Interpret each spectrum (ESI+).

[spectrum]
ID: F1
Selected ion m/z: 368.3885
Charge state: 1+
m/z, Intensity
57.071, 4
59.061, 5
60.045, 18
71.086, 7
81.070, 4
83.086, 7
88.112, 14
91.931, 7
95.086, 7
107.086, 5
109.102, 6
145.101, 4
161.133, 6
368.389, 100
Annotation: Tentatively N-docosylacetamide, CCCCCCCCCCCCCCCCCCCCCCNC(C)=O or a related isomer (C24H49NO, [M+H]+). A better scan would help confirm this. Confidence 0.50. RT 12.7 min.
Possible structures for C24H49NO [M+H]+ (probability): N-docosylacetamide, CCCCCCCCCCCCCCCCCCCCCCNC(C)=O 0.50; something else 0.50
Assigned peaks: 57.071 = C4H9+; 60.045 = C2H6NO+; 71.086 = C5H11+; 81.070 = C6H9+; 83.086 = C6H11+; 88.112 = C5H14N+; 95.086 = C7H11+; 107.086 = C8H11+; 109.102 = C8H13+; 368.389 = precursor

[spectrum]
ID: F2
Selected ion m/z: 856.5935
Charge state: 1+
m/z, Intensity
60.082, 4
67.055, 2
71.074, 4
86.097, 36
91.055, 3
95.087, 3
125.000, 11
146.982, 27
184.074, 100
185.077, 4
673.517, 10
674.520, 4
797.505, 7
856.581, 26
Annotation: Likely the lipid PC 42:9 (C50H82NO8P, [M+H]+). A better scan would help confirm this. Confidence 0.79. RT 12.7 min.
Assigned peaks: 60.082 = C3H10N+; 86.097 = C5H12N+; 125.000 = C2H6O4P+; 184.074 = C5H15NO4P+; 856.581 = precursor

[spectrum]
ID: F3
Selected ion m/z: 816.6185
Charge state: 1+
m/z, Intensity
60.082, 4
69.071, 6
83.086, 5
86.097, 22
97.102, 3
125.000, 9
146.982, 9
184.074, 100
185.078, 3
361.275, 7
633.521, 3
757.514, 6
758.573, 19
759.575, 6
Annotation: Low-mass fragments fit 86.097 C5H12N+, 69.071 C5H9+. RT 12.7 min.

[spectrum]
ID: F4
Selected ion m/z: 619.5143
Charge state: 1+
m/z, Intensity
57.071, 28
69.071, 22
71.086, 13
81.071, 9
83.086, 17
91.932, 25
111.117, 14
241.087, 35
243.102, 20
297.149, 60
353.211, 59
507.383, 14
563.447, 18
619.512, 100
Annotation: Low-mass fragments fit 111.117 C8H15+, 83.086 C6H11+, 81.071 C6H9+, 71.086 C5H11+, 69.071 C5H9+, 57.071 C4H9+. Formula candidates: C42H67O3+ 0.10. RT 12.6 min.

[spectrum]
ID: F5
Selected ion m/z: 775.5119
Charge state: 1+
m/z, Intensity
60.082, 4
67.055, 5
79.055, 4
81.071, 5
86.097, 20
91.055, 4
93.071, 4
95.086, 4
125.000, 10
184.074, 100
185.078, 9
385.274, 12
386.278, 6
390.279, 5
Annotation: Low-mass fragments fit 86.097 C5H12N+, 81.071 C6H9+, 67.055 C5H7+. RT 12.6 min.

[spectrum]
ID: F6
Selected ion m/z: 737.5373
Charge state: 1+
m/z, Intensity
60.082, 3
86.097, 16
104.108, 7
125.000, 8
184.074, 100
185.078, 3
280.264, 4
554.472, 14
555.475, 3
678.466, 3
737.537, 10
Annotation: Low-mass fragments fit 104.108 C5H14NO+, 86.097 C5H12N+. RT 12.5 min.

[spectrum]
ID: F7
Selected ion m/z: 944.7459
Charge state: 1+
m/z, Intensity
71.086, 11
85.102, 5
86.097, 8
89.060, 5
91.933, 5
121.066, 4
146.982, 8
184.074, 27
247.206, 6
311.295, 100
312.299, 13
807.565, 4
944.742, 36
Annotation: Low-mass fragments fit 86.097 C5H12N+, 85.102 C6H13+, 71.086 C5H11+. RT 12.6 min.

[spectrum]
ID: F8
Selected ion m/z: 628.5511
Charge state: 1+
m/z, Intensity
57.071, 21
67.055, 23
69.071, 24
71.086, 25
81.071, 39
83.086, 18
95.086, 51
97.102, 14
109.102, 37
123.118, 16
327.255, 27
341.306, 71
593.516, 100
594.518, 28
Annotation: Best ion formula, uncertain: C37H74NO6+. RT 12.8 min.
Assigned peaks: 57.071 = C4H9+; 67.055 = C5H7+; 69.071 = C5H9+; 71.086 = C5H11+; 81.071 = C6H9+; 83.086 = C6H11+; 95.086 = C7H11+; 97.102 = C7H13+; 109.102 = C8H13+; 123.118 = C9H15+; 327.255 = C19H35O4+; 341.306 = C21H41O3+; 593.516 = C37H69O5+

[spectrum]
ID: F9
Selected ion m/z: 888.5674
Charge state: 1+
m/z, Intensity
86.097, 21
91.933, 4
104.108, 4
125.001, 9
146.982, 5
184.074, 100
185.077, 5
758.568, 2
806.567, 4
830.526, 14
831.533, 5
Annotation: Best ion formula, uncertain: C48H84NNaO10P+. Another ion of the same compound would help confirm this. Confidence 0.55. RT 12.6 min.
Assigned peaks: 86.097 = C5H12N+; 104.108 = C5H14NO+; 146.982 = C2H5NaO4P+; 806.567 = C44H82NNaO8P+

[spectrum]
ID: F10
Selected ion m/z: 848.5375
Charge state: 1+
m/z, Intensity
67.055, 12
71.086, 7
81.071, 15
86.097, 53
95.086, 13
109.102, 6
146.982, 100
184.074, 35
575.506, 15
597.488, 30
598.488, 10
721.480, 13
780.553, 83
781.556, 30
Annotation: Best ion formula, uncertain: C45H80NNaO10P+. Another ion of the same compound would help confirm this. Confidence 0.75. RT 12.6 min.
Assigned peaks: 67.055 = C5H7+; 71.086 = C5H11+; 81.071 = C6H9+; 86.097 = C5H12N+; 95.086 = C7H11+; 109.102 = C8H13+; 146.982 = C2H5NaO4P+

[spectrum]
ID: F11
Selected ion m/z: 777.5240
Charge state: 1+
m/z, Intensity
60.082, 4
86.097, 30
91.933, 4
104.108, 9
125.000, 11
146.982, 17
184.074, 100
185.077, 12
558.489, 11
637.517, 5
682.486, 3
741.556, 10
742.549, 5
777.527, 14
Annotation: Best ion formula, uncertain: C42H76NNaO8P+. What was isolated is the M+1 isotope of that ion. Confidence 0.73. RT 12.6 min.

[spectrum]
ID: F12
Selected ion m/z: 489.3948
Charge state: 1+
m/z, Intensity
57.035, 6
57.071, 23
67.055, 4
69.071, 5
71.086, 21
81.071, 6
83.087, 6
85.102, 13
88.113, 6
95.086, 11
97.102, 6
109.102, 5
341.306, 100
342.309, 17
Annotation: Best ion formula, uncertain: C27H54NO6+. What was isolated is the M+1 isotope of that ion. Confidence 0.55. RT 12.5 min.

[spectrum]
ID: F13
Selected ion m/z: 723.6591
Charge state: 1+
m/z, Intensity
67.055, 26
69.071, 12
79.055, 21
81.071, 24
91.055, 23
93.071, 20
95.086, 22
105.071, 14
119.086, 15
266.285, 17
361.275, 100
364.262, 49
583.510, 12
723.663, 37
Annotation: Low-mass fragments fit 119.086 C9H11+, 105.071 C8H9+, 95.086 C7H11+, 93.071 C7H9+, 91.055 C7H7+, 81.071 C6H9+, 79.055 C6H7+, 69.071 C5H9+, 67.055 C5H7+. Often a marker: 91.055 (benzyl or tropylium); isomers are possible. Formula candidates: C44H87N2O5+ 0.08. RT 12.8 min.

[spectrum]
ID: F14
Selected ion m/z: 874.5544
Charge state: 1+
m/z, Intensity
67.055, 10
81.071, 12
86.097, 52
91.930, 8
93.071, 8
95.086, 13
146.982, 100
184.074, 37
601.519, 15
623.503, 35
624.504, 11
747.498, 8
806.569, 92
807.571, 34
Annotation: Low-mass fragments fit 95.086 C7H11+, 93.071 C7H9+, 86.097 C5H12N+, 81.071 C6H9+, 67.055 C5H7+. RT 12.7 min.

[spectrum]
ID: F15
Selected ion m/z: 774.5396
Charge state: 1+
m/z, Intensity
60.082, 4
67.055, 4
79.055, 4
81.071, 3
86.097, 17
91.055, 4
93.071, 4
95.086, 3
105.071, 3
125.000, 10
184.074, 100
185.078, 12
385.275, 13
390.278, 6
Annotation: Best ion formula, uncertain: C45H77NO7P+. A better scan would help confirm this. Confidence 0.65. RT 12.6 min.
Assigned peaks: 60.082 = C3H10N+; 79.055 = C6H7+; 86.097 = C5H12N+; 125.000 = C2H6O4P+; 184.074 = C5H15NO4P+; 390.278 = C20H41NO4P+

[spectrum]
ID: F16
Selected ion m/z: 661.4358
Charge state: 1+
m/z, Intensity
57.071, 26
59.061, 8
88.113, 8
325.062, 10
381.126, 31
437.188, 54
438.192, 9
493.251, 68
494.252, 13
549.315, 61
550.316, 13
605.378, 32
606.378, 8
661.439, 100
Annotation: Best ion formula, uncertain: C42H62O4P+. Confidence 0.63. RT 12.7 min.
Possible structures for C42H61O4P [M+H]+ (probability): CC(C)(C)c1ccc(OP2(=O)Oc3c(cc(C(C)(C)C)cc3C(C)(C)C)-c3cc(C(C)(C)C)cc(C(C)(C)C)c3O2)c(C(C)(C)C)c1 (in silico) 0.15; something else 0.85
Assigned peaks: 57.071 = C4H9+; 325.062 = C18H14O4P+; 381.126 = C22H22O4P+; 437.188 = C26H30O4P+; 493.251 = C30H38O4P+; 549.315 = C34H46O4P+; 605.378 = C38H54O4P+; 661.439 = precursor

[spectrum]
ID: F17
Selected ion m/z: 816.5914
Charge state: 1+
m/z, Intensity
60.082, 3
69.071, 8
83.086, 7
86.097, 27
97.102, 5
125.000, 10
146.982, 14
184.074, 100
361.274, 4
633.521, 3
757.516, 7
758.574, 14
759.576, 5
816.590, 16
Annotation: Best ion formula, uncertain: C46H84NNaO7P+. Confidence 0.57. RT 12.8 min.
Assigned peaks: 69.071 = C5H9+; 83.086 = C6H11+; 86.097 = C5H12N+; 97.102 = C7H13+; 146.982 = C2H5NaO4P+; 757.516 = C43H75NaO7P+; 816.590 = precursor

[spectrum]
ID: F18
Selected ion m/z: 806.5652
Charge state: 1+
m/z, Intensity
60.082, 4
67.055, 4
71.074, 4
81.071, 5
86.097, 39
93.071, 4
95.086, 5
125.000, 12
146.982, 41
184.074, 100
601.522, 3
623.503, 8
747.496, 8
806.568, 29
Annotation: Best ion formula, uncertain: C44H82NNaO8P+. A better scan would help confirm this. Confidence 0.74. RT 12.8 min.
Assigned peaks: 81.071 = C6H9+; 86.097 = C5H12N+; 93.071 = C7H9+; 95.086 = C7H11+; 146.982 = C2H5NaO4P+; 747.496 = C41H73NaO8P+; 806.568 = precursor

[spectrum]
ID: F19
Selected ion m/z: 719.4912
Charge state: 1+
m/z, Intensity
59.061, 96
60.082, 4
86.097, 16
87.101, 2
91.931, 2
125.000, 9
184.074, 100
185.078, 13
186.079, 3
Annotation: Low-mass fragments fit 86.097 C5H12N+, 59.061 C2H7N2+. RT 12.7 min.

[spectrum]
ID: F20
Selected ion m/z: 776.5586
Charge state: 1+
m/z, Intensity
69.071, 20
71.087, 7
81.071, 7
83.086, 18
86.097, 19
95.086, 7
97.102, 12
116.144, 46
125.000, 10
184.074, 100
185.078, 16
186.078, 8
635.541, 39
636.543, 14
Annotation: Best ion formula, uncertain: C45H79NO7P+. Confidence 0.59. RT 12.7 min.
Assigned peaks: 69.071 = C5H9+; 71.087 = C5H11+; 81.071 = C6H9+; 83.086 = C6H11+; 86.097 = C5H12N+; 95.086 = C7H11+; 97.102 = C7H13+; 116.144 = C7H18N+; 125.000 = C2H6O4P+; 184.074 = C5H15NO4P+

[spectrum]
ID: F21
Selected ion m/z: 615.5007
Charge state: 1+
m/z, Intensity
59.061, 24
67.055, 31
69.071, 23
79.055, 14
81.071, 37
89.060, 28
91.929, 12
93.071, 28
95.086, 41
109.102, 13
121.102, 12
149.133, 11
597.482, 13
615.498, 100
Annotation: C39H67O5+; most likely C39H66O5 as [M+H]+. No structure assigned. A better scan would help confirm this. Confidence 0.79. RT 12.7 min.
Assigned peaks: 67.055 = C5H7+; 69.071 = C5H9+; 79.055 = C6H7+; 81.071 = C6H9+; 93.071 = C7H9+; 95.086 = C7H11+; 109.102 = C8H13+; 121.102 = C9H13+; 149.133 = C11H17+; 615.498 = precursor

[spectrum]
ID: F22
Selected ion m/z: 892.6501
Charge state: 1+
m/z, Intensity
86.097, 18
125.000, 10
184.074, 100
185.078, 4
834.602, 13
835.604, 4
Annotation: Best ion formula, uncertain: C51H91NO9P+. RT 12.7 min.
Assigned peaks: 86.097 = C5H12N+; 125.000 = C2H6O4P+; 184.074 = C5H15NO4P+; 834.602 = C48H85NO8P+

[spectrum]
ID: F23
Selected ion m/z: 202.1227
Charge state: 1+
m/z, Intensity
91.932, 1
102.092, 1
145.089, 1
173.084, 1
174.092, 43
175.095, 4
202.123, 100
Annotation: Tentatively 6-ethoxy-2,4-dimethylquinoline, CCOc1ccc2nc(C)cc(C)c2c1 (C13H15NO, [M+H]+). Confidence 0.66. RT 12.7 min.
Possible structures for C13H15NO [M+H]+ (probability): 6-ethoxy-2,4-dimethylquinoline, CCOc1ccc2nc(C)cc(C)c2c1 0.66; something else 0.34
Assigned peaks: 174.092 = C11H12NO+; 202.123 = precursor

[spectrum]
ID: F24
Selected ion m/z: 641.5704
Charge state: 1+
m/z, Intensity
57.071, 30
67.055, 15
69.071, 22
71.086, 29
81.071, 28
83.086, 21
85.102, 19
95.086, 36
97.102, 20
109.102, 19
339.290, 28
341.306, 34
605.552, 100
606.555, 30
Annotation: Best ion formula, uncertain: C39H77O6+. RT 12.8 min.
Assigned peaks: 57.071 = C4H9+; 67.055 = C5H7+; 69.071 = C5H9+; 71.086 = C5H11+; 81.071 = C6H9+; 83.086 = C6H11+; 85.102 = C6H13+; 95.086 = C7H11+; 97.102 = C7H13+; 109.102 = C8H13+; 339.290 = C21H39O3+; 341.306 = C21H41O3+; 605.552 = C39H73O4+

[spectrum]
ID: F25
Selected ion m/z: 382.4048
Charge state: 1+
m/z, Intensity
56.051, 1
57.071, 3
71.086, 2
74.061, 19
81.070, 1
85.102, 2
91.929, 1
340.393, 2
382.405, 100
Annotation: Tentatively N-docosyl-N-methylacetamide, CCCCCCCCCCCCCCCCCCCCCCN(C)C(C)=O or a related isomer (C25H51NO, [M+H]+). Confidence 0.69. RT 12.7 min.
Possible structures for C25H51NO [M+H]+ (probability): N-docosyl-N-methylacetamide, CCCCCCCCCCCCCCCCCCCCCCN(C)C(C)=O 0.69; something else 0.31
Assigned peaks: 56.051 = C3H6N+; 57.071 = C4H9+; 71.086 = C5H11+; 74.061 = C3H8NO+; 81.070 = C6H9+; 85.102 = C6H13+; 382.405 = precursor

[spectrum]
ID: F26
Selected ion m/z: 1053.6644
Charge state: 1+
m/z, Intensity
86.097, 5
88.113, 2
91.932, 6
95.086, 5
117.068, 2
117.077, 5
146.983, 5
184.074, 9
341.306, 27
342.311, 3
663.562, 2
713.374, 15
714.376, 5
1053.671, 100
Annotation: Low-mass fragments fit 95.086 C7H11+, 88.113 C5H14N+, 86.097 C5H12N+. RT 12.8 min.

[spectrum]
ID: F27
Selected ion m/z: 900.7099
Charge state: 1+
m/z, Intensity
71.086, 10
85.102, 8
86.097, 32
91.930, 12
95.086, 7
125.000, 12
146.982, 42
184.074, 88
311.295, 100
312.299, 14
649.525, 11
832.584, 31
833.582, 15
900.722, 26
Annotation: Low-mass fragments fit 95.086 C7H11+, 86.097 C5H12N+, 85.102 C6H13+, 71.086 C5H11+. RT 12.8 min.

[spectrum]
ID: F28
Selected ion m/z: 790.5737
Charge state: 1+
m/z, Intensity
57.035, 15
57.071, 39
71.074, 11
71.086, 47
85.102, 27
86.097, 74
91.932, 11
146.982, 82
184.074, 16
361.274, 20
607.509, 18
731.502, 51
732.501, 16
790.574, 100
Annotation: Tentatively the lipid PC O-36:4 (C44H82NO7P, [M+Na]+). Confidence 0.55. RT 12.7 min.
Assigned peaks: 57.035 = C3H5O+; 57.071 = C4H9+; 71.086 = C5H11+; 85.102 = C6H13+; 86.097 = C5H12N+; 146.982 = C2H5NaO4P+; 731.502 = C41H73NaO7P+; 732.501 = C40H72NNaO7P+; 790.574 = precursor

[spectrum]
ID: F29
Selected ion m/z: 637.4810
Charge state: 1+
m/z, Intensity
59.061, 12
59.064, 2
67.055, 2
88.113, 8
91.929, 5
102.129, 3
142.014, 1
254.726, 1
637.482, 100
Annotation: The ion is C39H66NaO5+. Another ion of the same compound would help confirm this. RT 12.7 min.

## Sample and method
Source: Homo sapiens
Instrument: Q-Exactive
Study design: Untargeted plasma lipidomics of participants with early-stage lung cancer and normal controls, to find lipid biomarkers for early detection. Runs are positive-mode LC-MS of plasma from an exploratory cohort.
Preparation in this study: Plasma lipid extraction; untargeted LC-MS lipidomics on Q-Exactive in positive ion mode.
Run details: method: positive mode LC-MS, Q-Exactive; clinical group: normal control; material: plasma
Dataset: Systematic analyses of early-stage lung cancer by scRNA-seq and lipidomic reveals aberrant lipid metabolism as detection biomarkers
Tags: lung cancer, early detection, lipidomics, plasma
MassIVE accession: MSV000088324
